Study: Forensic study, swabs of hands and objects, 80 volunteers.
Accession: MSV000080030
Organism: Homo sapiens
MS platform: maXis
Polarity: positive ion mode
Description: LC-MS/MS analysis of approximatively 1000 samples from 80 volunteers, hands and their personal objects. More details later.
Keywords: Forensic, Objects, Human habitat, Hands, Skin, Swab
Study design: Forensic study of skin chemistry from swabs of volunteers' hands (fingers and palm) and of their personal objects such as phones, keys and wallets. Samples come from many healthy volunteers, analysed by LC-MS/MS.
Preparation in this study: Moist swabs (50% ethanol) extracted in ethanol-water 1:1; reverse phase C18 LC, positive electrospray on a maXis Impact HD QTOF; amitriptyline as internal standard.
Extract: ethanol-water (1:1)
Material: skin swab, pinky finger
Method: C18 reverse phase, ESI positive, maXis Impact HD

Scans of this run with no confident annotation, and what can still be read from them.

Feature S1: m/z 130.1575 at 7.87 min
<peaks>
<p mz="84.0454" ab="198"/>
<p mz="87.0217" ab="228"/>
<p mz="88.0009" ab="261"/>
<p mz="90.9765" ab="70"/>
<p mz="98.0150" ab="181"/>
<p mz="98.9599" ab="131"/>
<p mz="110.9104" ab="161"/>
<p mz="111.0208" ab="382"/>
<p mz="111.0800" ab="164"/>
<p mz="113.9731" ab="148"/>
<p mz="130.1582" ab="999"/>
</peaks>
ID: Tentative composition C8H20N+. A better scan would help confirm this. Some main peaks are unassigned, so the spectrum may be mixed.

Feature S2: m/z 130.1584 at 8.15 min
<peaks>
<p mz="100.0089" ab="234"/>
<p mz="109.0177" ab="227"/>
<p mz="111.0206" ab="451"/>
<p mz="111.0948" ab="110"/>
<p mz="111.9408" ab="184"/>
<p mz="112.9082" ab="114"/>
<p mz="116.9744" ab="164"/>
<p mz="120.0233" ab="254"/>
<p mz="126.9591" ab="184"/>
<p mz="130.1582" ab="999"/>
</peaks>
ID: Tentative composition C8H20N+. Some main peaks are unassigned, so the spectrum may be mixed.

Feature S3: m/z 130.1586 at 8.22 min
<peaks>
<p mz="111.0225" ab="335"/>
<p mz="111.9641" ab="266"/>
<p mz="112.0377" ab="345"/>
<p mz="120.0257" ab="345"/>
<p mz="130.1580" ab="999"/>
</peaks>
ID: Tentative composition C8H20N+.

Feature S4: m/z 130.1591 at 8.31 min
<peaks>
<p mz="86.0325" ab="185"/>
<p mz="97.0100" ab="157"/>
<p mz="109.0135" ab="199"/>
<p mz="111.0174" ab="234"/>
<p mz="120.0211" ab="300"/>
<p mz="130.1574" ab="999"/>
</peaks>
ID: Tentative composition C8H20N+. A better scan would help confirm this.

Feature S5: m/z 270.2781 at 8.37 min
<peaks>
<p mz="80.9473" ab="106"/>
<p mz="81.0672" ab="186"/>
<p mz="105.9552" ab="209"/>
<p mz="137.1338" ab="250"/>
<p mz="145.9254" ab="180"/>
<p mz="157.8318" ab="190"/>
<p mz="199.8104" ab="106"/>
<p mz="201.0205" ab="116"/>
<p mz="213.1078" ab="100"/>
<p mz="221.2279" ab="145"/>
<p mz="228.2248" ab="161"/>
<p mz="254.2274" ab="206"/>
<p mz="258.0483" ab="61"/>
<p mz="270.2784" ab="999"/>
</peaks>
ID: Tentative composition C17H36NO+.

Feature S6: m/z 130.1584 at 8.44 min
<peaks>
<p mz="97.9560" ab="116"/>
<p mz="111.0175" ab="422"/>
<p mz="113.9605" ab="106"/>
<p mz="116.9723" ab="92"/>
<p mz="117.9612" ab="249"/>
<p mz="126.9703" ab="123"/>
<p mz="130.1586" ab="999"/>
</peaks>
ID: Tentative composition C8H20N+.

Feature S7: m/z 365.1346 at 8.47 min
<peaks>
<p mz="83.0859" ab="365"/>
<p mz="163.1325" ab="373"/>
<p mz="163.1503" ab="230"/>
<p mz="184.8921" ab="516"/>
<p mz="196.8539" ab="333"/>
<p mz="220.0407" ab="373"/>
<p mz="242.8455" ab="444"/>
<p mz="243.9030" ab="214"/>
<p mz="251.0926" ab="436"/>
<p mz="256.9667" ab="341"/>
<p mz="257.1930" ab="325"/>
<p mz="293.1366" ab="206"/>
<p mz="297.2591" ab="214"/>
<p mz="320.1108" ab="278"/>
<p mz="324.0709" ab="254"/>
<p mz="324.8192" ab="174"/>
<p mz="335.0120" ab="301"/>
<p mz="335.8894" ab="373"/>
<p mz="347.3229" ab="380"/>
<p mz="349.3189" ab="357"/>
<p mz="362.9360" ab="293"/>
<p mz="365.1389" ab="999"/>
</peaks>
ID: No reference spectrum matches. No confident formula. By mass alone: 163.1325 C8H19O3+, 83.0859 C6H11+.

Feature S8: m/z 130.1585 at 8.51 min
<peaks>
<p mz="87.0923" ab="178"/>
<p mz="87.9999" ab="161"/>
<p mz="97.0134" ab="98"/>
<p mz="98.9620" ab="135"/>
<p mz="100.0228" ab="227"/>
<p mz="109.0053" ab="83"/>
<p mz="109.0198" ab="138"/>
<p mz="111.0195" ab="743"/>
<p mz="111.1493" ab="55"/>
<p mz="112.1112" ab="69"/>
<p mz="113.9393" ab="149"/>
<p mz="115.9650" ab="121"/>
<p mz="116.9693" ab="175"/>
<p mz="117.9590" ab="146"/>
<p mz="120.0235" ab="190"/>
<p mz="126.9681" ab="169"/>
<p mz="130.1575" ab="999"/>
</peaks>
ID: Tentative composition C8H20N+. Some main peaks are unassigned, so the spectrum may be mixed.

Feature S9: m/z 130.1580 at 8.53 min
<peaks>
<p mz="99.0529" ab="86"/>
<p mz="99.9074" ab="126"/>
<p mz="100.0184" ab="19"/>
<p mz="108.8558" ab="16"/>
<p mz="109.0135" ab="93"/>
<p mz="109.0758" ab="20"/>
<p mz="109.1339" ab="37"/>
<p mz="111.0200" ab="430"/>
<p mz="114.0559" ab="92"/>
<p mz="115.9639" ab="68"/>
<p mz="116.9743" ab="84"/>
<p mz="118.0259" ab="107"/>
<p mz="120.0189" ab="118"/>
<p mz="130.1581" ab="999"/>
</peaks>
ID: Tentative composition C8H20N+. A better scan would help confirm this.

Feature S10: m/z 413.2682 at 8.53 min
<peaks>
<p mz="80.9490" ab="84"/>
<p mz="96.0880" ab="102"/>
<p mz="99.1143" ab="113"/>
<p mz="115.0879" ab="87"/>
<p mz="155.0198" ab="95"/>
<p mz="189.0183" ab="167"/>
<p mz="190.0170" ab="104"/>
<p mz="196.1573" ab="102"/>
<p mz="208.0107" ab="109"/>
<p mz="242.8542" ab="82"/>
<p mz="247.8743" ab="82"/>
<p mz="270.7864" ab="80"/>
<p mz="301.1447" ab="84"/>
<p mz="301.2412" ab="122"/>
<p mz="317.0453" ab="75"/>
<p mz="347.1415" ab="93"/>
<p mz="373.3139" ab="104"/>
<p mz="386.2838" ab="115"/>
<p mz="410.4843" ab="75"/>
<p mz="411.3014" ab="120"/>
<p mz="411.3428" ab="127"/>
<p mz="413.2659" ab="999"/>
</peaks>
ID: Tentative composition C24H38NaO4+. A better scan would help confirm this.

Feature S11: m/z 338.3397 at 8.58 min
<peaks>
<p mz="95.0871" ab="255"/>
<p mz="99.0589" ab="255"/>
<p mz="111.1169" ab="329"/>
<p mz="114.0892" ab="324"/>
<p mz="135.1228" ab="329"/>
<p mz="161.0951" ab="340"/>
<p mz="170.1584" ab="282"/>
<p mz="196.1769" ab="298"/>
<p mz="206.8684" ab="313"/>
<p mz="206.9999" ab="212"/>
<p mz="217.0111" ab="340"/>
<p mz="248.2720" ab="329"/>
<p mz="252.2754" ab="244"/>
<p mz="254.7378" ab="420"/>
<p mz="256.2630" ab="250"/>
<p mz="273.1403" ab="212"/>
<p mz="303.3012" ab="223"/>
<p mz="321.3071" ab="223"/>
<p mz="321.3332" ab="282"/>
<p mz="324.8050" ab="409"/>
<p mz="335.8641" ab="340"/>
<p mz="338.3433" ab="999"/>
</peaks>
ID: The ion is C22H44NO+. A better scan would help confirm this.

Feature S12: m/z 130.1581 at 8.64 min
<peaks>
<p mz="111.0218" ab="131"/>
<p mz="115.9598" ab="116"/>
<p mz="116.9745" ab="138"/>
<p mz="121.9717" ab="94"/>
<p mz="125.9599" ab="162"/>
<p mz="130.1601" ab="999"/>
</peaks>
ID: Tentative composition C8H20N+. A better scan would help confirm this.

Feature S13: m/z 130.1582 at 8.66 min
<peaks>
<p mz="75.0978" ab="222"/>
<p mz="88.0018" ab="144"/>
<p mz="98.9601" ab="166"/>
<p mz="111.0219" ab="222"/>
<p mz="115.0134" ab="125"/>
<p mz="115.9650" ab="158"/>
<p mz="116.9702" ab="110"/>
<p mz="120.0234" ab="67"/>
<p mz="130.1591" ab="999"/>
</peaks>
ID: Tentative composition C8H20N+.

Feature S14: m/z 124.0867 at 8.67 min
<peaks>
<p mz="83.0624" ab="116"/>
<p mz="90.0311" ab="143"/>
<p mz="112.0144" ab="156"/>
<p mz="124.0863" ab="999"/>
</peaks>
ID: Tentative composition C6H10N3+.

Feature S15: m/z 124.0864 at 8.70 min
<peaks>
<p mz="105.9532" ab="79"/>
<p mz="107.0610" ab="87" ion="C6H7N2+ (NH3 lost)"/>
<p mz="124.0856" ab="999" ion="precursor"/>
</peaks>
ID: C6H10N3+; most likely C6H9N3 as [M+H]+. No structure assigned. A better scan would help confirm this. Estimated probability 0.85.
Possible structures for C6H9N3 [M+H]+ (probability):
benzene-1,2,4-triamine, Nc1ccc(N)c(N)c1, p=0.21
benzene-1,3,5-triamine, Nc1cc(N)cc(N)c1, p=0.16
1,2,3,4-tetrahydrocyclopenta[c]pyrazol-4-amine, NC1C=CC2=C1CNN2, p=0.03
other, p=0.60

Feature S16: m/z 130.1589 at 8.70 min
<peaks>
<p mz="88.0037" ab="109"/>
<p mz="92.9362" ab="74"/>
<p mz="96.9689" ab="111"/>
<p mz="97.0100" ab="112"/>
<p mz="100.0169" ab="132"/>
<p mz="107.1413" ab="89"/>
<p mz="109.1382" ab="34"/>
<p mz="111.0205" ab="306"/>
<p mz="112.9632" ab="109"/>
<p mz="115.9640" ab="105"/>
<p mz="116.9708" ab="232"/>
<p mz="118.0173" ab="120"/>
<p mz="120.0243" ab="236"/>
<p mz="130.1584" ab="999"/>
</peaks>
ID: Tentative composition C8H20N+. Some main peaks are unassigned, so the spectrum may be mixed.

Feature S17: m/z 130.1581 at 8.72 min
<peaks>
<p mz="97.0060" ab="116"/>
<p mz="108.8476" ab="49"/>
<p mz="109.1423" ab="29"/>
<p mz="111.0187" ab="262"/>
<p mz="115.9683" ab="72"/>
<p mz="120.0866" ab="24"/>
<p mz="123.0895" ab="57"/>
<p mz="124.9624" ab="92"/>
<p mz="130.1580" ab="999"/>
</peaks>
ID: Tentative composition C8H20N+.

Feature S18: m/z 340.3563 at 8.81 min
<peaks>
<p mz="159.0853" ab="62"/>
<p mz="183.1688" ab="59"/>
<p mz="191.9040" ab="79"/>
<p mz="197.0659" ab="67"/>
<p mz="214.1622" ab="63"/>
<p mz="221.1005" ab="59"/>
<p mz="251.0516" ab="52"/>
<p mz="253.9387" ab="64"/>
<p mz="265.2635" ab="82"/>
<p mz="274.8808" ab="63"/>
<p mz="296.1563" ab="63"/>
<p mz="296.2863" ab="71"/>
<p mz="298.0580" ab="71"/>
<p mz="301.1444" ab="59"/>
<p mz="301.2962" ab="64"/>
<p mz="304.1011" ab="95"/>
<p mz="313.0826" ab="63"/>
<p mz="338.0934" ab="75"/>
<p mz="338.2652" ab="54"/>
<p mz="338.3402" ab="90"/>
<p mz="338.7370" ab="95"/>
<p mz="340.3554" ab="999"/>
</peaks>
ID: Tentative composition C22H46NO+. A better scan would help confirm this.

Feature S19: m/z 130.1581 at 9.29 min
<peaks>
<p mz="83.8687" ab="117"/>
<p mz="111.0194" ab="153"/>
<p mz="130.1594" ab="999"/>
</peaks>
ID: Tentative composition C8H20N+. A better scan would help confirm this.

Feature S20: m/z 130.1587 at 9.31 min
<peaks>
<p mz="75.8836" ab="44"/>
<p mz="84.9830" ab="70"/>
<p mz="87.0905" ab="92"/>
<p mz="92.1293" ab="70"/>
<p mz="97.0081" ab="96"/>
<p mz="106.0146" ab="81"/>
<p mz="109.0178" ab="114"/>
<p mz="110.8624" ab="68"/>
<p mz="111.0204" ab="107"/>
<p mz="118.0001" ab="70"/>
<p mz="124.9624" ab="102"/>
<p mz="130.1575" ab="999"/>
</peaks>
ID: Tentative composition C8H20N+.

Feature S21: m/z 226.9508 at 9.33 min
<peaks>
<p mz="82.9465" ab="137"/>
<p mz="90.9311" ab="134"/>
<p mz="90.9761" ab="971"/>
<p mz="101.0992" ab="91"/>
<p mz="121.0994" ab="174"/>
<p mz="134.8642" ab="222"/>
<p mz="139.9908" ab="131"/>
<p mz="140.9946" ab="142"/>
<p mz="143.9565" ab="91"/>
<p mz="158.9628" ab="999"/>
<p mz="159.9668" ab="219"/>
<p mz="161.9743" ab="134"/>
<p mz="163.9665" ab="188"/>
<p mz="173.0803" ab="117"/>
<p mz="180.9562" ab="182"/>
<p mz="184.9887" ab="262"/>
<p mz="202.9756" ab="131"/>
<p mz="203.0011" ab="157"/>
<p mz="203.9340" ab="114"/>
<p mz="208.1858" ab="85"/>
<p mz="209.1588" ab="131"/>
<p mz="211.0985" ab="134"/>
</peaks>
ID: Reads as inorganic or metal-containing ion. A better scan would help confirm this. Estimated probability 0.77.

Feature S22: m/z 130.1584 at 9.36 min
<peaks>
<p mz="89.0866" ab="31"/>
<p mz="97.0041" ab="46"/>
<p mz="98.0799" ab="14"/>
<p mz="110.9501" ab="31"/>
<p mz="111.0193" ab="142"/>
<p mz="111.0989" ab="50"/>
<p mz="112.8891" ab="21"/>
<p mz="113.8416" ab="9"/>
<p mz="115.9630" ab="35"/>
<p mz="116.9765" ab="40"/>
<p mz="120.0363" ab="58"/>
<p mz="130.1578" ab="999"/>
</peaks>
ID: Tentative composition C8H20N+.
